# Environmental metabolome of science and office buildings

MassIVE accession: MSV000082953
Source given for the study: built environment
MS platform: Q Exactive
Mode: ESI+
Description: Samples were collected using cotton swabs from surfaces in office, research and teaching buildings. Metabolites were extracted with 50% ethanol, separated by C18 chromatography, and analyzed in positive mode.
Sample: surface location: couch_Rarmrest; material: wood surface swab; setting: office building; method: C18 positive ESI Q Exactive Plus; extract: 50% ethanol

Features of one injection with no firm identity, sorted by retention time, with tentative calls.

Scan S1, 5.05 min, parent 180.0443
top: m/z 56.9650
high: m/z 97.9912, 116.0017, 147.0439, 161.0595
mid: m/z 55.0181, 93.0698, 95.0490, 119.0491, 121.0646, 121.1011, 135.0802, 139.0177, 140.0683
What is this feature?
Small ions: 55.0181 C3H3O+. No confident formula. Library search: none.

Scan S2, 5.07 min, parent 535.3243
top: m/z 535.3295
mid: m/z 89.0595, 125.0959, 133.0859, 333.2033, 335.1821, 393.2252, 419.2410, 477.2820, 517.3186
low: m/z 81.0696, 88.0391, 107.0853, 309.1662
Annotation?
Small ions: 133.0859 C6H13O3+, 125.0959 C8H13O+, 107.0853 C8H11+, 89.0595 C4H9O2+, 88.0391 C3H6NO2+, 81.0696 C6H9+. No confident formula. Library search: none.

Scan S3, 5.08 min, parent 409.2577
top: m/z 99.0440 [C5H7O2+], 409.2574 [C23H37O6+ (precursor)]
high: m/z 71.0491 [C4H7O+], 81.0697 [C6H9+], 83.0490 [C5H7O+], 95.0854 [C7H11+], 107.0853 [C8H11+], 109.0648 [C7H9O+], 109.1010 [C8H13+], 123.0802 [C8H11O+], 125.0960 [C8H13O+], 127.1117 [C8H15O+], 135.0801 [C9H11O+], 149.0959 [C10H13O+]
Annotation?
Ion formula probably C23H37O6+. Another ion of the same compound would help confirm this. (p = 0.68)

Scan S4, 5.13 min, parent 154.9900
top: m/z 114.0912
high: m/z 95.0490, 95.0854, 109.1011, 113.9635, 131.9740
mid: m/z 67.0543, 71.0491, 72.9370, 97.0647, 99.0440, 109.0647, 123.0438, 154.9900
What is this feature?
Likely iron adduct ion: FeC4H7N2O+. A better scan would help confirm this. (p = 0.87)

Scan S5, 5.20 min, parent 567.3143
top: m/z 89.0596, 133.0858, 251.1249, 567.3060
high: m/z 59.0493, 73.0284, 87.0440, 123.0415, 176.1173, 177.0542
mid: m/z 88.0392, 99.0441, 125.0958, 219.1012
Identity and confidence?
Small ions: 133.0858 C6H13O3+, 125.0958 C8H13O+, 99.0441 C5H7O2+, 89.0596 C4H9O2+, 88.0392 C3H6NO2+, 87.0440 C4H7O2+, 73.0284 C3H5O2+, 59.0493 C3H7O+. No confident formula. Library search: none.

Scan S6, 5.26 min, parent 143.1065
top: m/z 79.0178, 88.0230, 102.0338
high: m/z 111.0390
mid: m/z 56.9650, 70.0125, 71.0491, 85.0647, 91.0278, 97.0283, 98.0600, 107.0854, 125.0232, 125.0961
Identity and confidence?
Likely formula C8H14O2 ([M+H]+, ion C8H15O2+). Some main peaks are unassigned, so the spectrum may be mixed.

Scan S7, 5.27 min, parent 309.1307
top: m/z 309.1301 [C14H22NaO6+ (precursor)]
high: m/z 273.1844, 291.1948
mid: m/z 81.0698 [C6H9+], 93.0698 [C7H9+], 95.0854 [C7H11+], 107.0854 [C8H11+], 121.1010 [C9H13+ (loss of C5H9NaO6)], 133.1010 [C10H13+ (loss of C4H9NaO6)], 135.1167 [C10H15+ (loss of C4H7NaO6)], 175.1114 [C12H15O+ (loss of C2H7NaO5)], 193.1222 [C12H17O2+ (loss of C2H5NaO4)], 255.1741, 263.2003
What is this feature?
Ion formula probably C14H22NaO6+. (p = 0.56)

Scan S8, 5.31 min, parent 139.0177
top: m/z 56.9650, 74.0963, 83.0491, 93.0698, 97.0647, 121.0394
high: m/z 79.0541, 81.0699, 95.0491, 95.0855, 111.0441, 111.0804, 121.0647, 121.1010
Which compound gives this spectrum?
No confident formula. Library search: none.

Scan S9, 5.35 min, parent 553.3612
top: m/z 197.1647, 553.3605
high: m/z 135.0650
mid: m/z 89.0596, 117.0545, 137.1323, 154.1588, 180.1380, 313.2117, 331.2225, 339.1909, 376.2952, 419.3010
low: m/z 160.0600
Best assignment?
Small ions: 154.1588 C10H20N+, 137.1323 C10H17+, 135.0650 C5H11O4+, 117.0545 C5H9O3+, 89.0596 C4H9O2+. No confident formula. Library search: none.

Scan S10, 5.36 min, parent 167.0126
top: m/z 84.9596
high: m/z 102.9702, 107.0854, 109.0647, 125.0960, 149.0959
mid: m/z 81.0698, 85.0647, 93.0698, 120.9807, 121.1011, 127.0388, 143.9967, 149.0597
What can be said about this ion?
Likely calcium adduct ion: CaC5H7N2O2+. A better scan would help confirm this. (p = 0.87)

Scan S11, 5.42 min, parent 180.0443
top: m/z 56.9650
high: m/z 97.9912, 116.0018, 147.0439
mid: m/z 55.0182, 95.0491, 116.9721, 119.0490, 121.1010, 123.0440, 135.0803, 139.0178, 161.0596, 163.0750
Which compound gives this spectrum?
Small ions: 55.0182 C3H3O+. No confident formula. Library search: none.

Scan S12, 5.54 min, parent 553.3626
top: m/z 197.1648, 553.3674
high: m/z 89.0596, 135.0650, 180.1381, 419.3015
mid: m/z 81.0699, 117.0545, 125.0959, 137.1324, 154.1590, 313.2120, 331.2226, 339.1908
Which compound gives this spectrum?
Formula candidates: C33H49N2O5+, score 0.64. Assuming C33H49N2O5+: fragment formulas: 339.1908 C17H27N2O5+, 331.2226 C16H31N2O5+, 313.2120 C16H29N2O4+, 197.1648 C11H21N2O+, 180.1381 C11H18NO+, 154.1590 C10H20N+, 137.1324 C10H17+, 135.0650 C5H11O4+, 125.0959 C8H13O+, 117.0545 C5H9O3+, 81.0699 C6H9+. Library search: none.

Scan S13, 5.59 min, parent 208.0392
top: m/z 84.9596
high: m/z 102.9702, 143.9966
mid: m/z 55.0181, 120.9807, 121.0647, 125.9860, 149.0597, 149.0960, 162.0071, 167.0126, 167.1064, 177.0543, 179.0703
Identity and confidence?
Reads as inorganic or metal-containing ion. (p = 0.80)

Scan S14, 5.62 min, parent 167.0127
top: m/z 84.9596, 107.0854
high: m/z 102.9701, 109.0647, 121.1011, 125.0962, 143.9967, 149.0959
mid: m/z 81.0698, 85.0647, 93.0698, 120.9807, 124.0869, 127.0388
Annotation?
Likely calcium adduct ion: CaC5H7N2O2+. (p = 0.54)

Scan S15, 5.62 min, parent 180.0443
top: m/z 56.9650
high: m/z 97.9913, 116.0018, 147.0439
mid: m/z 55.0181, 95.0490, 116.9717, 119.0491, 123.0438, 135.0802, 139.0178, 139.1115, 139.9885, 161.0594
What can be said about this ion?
Small ions: 55.0181 C3H3O+. No confident formula. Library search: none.
